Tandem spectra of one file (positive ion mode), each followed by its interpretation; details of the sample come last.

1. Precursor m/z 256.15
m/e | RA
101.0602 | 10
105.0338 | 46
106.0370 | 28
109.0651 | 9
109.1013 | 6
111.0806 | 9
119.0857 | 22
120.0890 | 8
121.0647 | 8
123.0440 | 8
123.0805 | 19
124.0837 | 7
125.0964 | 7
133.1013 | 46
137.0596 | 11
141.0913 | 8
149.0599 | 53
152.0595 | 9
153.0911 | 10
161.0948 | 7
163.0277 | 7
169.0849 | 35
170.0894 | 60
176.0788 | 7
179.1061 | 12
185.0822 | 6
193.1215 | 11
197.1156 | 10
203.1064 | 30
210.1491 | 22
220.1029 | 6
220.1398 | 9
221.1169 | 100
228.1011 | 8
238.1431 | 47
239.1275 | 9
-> By mass alone: 125.0964 C8H13O+, 111.0806 C7H11O+, 109.0651 C7H9O+. It comes off at 171 s.

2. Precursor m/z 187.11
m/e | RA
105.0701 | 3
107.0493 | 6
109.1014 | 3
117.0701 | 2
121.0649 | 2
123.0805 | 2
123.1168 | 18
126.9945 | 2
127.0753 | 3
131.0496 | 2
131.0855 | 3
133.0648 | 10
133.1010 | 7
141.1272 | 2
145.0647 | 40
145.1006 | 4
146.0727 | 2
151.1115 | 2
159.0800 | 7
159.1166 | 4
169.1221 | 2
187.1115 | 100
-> By mass alone: 159.1166 C12H15+, 145.1006 C11H13+, 133.1010 C10H13+, 131.0855 C10H11+, 123.1168 C9H15+, 123.0805 C8H11O+, 117.0701 C9H9+, 109.1014 C8H13+, 107.0493 C7H7O+, 105.0701 C8H9+. It comes off at 173 s.

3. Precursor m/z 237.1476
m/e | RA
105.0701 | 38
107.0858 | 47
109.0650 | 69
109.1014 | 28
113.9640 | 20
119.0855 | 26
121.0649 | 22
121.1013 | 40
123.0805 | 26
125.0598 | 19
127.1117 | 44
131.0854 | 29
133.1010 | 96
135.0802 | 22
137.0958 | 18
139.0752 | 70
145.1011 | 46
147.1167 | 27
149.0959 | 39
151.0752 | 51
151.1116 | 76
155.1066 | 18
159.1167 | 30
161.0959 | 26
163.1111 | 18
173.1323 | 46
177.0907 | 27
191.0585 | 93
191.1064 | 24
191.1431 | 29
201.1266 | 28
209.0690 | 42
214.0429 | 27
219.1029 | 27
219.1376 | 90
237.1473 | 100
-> By mass alone: 173.1323 C13H17+, 159.1167 C12H15+, 155.1066 C9H15O2+, 151.1116 C10H15O+, 149.0959 C10H13O+, 147.1167 C11H15+, 145.1011 C11H13+, 137.0958 C9H13O+, 135.0802 C9H11O+, 133.1010 C10H13+, 131.0854 C10H11+, 127.1117 C8H15O+, 125.0598 C7H9O2+, 123.0805 C8H11O+, 121.0649 C8H9O+, 119.0855 C9H11+, 109.1014 C8H13+, 109.0650 C7H9O+, 107.0858 C8H11+, 105.0701 C8H9+. It comes off at 174 s.

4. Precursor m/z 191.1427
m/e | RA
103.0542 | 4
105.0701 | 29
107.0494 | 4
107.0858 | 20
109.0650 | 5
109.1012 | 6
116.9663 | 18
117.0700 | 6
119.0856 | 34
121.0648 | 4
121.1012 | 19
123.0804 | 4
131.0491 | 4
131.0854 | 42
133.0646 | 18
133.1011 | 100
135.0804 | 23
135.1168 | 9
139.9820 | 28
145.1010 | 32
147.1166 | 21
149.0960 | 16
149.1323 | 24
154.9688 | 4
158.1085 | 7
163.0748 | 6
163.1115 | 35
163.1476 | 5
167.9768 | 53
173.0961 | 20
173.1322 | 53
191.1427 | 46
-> By mass alone: 173.1322 C13H17+, 163.1115 C11H15O+, 149.1323 C11H17+, 149.0960 C10H13O+, 147.1166 C11H15+, 145.1010 C11H13+, 135.1168 C10H15+, 135.0804 C9H11O+, 133.1011 C10H13+, 131.0854 C10H11+, 119.0856 C9H11+, 117.0700 C9H9+, 109.1012 C8H13+, 109.0650 C7H9O+, 107.0858 C8H11+, 105.0701 C8H9+. It comes off at 176 s.

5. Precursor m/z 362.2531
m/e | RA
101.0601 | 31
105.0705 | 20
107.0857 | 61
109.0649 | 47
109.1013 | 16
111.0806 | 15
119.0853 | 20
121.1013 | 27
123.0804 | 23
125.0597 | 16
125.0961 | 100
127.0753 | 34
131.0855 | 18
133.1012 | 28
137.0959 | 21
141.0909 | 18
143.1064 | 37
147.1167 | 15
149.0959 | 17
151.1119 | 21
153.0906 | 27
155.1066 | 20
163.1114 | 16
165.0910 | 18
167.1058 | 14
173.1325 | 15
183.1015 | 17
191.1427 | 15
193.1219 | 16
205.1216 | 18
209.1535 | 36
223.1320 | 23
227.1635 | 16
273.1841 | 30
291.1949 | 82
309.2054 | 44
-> By mass alone: 173.1325 C13H17+, 155.1066 C9H15O2+, 151.1119 C10H15O+, 149.0959 C10H13O+, 147.1167 C11H15+, 143.1064 C8H15O2+, 141.0909 C8H13O2+, 137.0959 C9H13O+, 133.1012 C10H13+, 131.0855 C10H11+, 127.0753 C7H11O2+, 125.0961 C8H13O+, 125.0597 C7H9O2+, 123.0804 C8H11O+, 119.0853 C9H11+, 111.0806 C7H11O+, 109.1013 C8H13+, 109.0649 C7H9O+, 107.0857 C8H11+, 105.0705 C8H9+, 101.0601 C5H9O2+. It comes off at 178 s.

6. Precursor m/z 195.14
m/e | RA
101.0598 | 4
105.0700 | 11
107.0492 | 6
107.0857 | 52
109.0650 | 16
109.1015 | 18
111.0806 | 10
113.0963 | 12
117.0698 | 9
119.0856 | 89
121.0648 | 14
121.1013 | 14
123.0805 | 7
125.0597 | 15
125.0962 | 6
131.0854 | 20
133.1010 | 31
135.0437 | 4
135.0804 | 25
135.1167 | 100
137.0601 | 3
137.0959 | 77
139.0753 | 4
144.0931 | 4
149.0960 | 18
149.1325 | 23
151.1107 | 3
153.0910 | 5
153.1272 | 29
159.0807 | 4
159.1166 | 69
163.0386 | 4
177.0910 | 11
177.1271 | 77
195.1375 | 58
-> By mass alone: 125.0962 C8H13O+, 123.0805 C8H11O+, 119.0856 C9H11+, 113.0963 C7H13O+, 111.0806 C7H11O+, 109.1015 C8H13+, 109.0650 C7H9O+, 107.0857 C8H11+, 105.0700 C8H9+. It comes off at 179 s.

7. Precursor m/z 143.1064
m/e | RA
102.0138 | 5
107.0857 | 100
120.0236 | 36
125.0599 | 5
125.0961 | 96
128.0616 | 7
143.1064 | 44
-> By mass alone: 125.0961 C8H13O+. It comes off at 179 s.

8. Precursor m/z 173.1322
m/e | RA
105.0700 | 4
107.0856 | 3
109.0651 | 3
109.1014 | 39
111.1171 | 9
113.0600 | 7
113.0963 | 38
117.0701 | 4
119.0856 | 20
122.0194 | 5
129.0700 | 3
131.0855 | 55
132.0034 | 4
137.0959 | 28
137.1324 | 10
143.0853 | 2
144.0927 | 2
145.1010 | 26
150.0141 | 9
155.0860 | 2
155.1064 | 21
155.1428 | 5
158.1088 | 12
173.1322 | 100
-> By mass alone: 145.1010 C11H13+, 131.0855 C10H11+, 129.0700 C10H9+, 119.0856 C9H11+, 117.0701 C9H9+, 111.1171 C8H15+, 109.1014 C8H13+, 107.0856 C8H11+, 105.0700 C8H9+. It comes off at 181 s.

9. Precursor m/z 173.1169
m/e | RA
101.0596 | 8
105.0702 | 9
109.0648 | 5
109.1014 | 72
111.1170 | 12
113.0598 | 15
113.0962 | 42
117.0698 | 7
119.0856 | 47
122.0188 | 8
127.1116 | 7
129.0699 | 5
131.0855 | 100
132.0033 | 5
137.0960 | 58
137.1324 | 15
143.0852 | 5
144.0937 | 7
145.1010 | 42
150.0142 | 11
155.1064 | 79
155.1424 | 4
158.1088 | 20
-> By mass alone: 155.1064 C9H15O2+, 127.1116 C8H15O+, 113.0962 C7H13O+, 113.0598 C6H9O2+, 111.1170 C8H15+, 109.1014 C8H13+, 101.0596 C5H9O2+. It comes off at 183 s.

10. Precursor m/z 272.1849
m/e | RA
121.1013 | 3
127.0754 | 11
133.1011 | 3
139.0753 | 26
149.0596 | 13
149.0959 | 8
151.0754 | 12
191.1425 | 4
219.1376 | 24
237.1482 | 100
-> By mass alone: 127.0754 C7H11O2+. It comes off at 183 s.

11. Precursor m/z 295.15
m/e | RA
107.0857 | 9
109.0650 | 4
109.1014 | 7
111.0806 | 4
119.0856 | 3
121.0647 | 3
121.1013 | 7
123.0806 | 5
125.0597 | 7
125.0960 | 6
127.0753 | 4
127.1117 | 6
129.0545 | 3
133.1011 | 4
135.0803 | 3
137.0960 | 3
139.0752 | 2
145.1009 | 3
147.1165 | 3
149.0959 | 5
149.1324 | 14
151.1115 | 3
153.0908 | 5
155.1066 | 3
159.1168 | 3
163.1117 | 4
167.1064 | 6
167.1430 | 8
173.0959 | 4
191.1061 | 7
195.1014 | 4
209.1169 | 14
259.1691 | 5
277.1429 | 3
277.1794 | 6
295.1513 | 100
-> By mass alone: 167.1430 C11H19O+, 159.1168 C12H15+, 155.1066 C9H15O2+, 151.1115 C10H15O+, 149.1324 C11H17+, 145.1009 C11H13+, 137.0960 C9H13O+, 133.1011 C10H13+, 129.0545 C6H9O3+, 127.1117 C8H15O+, 127.0753 C7H11O2+, 125.0960 C8H13O+, 125.0597 C7H9O2+, 123.0806 C8H11O+, 119.0856 C9H11+, 111.0806 C7H11O+, 109.1014 C8H13+, 109.0650 C7H9O+, 107.0857 C8H11+. It comes off at 183 s.

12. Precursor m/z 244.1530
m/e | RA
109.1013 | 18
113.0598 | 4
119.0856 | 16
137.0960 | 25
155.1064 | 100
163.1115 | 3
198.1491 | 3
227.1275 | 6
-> By mass alone: 155.1064 C9H15O2+, 137.0960 C9H13O+, 109.1013 C8H13+. It comes off at 184 s.

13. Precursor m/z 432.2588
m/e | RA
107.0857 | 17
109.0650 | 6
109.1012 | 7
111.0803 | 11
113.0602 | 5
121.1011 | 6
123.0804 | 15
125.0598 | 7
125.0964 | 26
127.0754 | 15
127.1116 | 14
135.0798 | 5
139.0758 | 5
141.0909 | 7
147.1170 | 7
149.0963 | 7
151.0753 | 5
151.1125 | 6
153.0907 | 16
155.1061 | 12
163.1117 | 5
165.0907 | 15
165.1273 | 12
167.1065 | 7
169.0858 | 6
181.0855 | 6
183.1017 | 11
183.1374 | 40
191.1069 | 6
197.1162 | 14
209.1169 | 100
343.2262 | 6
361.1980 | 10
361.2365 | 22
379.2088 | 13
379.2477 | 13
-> By mass alone: 165.1273 C11H17O+, 163.1117 C11H15O+, 149.0963 C10H13O+, 147.1170 C11H15+, 141.0909 C8H13O2+, 139.0758 C8H11O2+, 127.1116 C8H15O+, 127.0754 C7H11O2+, 125.0964 C8H13O+, 125.0598 C7H9O2+, 123.0804 C8H11O+, 113.0602 C6H9O2+, 111.0803 C7H11O+, 109.1012 C8H13+, 109.0650 C7H9O+, 107.0857 C8H11+. It comes off at 184 s.

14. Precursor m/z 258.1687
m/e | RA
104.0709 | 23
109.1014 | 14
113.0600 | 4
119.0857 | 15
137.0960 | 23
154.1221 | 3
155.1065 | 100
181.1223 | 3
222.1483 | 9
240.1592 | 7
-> By mass alone: 155.1065 C9H15O2+, 137.0960 C9H13O+, 109.1014 C8H13+, 104.0709 C4H10NO2+. It comes off at 185 s.

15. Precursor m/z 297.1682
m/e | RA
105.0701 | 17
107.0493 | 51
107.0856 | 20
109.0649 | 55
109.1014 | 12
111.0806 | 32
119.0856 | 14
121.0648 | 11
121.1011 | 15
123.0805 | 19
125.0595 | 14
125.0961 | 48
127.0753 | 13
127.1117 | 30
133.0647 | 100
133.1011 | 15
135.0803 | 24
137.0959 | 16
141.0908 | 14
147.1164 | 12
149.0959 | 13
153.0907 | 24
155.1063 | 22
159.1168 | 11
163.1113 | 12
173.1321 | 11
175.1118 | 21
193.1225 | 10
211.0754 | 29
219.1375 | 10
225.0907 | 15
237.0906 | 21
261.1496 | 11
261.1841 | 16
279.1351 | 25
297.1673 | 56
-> By mass alone: 173.1321 C13H17+, 159.1168 C12H15+, 149.0959 C10H13O+, 147.1164 C11H15+, 141.0908 C8H13O2+, 137.0959 C9H13O+, 135.0803 C9H11O+, 133.1011 C10H13+, 127.1117 C8H15O+, 127.0753 C7H11O2+, 125.0961 C8H13O+, 125.0595 C7H9O2+, 123.0805 C8H11O+, 121.0648 C8H9O+, 119.0856 C9H11+, 111.0806 C7H11O+, 109.1014 C8H13+, 109.0649 C7H9O+, 107.0856 C8H11+, 107.0493 C7H7O+, 105.0701 C8H9+. It comes off at 186 s.

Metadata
The study covers: Homo sapiens, Felis catus
MS platform: qExactive
Sample: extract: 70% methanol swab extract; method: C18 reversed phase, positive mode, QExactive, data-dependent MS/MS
Project: Fermentation Festival Samples GNPS
Tags: Fermentation
